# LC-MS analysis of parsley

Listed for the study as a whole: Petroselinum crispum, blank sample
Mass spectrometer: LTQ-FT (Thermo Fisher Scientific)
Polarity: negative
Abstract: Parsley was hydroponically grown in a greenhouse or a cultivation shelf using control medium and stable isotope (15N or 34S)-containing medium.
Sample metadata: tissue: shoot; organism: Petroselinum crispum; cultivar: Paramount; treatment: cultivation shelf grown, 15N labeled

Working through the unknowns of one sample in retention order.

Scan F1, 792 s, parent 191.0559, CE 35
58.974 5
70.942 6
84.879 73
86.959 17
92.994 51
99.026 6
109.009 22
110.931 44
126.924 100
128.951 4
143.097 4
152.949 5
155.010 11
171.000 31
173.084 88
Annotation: Best ion formula, uncertain: C7H11O6-. Much of the strong signal is not assigned to this ion. The spectrum may be mixed.

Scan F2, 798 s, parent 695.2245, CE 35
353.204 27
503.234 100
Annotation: Ranked ion formulas (unconfirmed): C36H40O12P- (score 0.23, explains 79%); C38H35N2O11- (score 0.23, explains 79%). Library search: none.

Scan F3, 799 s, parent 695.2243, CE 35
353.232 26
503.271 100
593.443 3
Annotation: Best ion formula, uncertain: C25H43O22-.

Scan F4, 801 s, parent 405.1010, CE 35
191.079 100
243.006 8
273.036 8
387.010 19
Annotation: No formula scored well. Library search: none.

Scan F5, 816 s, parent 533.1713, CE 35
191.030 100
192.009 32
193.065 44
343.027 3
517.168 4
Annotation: Ranked ion formulas (unconfirmed): C32H25N2O6- (score 0.34, explains 89%). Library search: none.

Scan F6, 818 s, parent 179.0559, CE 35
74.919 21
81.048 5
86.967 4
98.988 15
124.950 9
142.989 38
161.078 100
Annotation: Best ion formula, uncertain: C6H11O6-. Much of the strong signal is not assigned to this ion.

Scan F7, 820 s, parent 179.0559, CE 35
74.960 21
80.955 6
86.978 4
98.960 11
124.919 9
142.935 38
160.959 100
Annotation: Best ion formula, uncertain: C6H11O6-. This scan alone may not settle the call. Much of the strong signal is not assigned to this ion.

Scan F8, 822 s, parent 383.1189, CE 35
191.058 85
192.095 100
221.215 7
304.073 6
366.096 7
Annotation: Best ion formula, uncertain: C14H23O12-. Another ion of the same compound would help confirm this. Much of the strong signal is not assigned to this ion.

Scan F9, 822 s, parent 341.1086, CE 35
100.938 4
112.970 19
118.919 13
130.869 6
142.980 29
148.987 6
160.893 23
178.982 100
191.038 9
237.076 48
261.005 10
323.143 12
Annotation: Ranked ion formulas (unconfirmed): C13H17N4O7- (score 0.12, explains 31%). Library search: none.

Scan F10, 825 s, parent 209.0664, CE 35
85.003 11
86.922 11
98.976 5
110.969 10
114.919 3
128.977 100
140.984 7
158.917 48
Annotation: Best ion formula, uncertain: C7H13O7-. Much of the strong signal is not assigned to this ion.

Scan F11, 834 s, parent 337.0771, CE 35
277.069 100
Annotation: Best ion formula, uncertain: C12H17O11-. This scan alone may not settle the call. Much of the strong signal is not assigned to this ion.

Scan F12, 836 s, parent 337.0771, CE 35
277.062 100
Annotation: Best ion formula, uncertain: C12H17O11-. This scan alone may not settle the call. Much of the strong signal is not assigned to this ion.

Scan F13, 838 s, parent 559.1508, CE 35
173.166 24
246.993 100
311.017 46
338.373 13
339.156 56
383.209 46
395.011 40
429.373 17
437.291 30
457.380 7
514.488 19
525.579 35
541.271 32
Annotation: Ranked ion formulas (unconfirmed): C25H27N4O9S- (score 0.10, explains 57%). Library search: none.

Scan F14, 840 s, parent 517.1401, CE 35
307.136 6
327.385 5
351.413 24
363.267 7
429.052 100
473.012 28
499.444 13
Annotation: Ranked ion formulas (unconfirmed): C18H29O17- (score 0.35, explains 32%); C31H21N2O6- (score 0.21, explains 40%). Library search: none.

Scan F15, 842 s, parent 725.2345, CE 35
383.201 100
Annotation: Ranked ion formulas (unconfirmed): C39H37N2O12- (score 0.34, explains 100%). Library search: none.

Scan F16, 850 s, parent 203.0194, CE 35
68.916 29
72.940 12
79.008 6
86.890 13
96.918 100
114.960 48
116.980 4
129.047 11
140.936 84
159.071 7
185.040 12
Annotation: Reads as inorganic or metal-containing ion. The spectrum may be mixed.
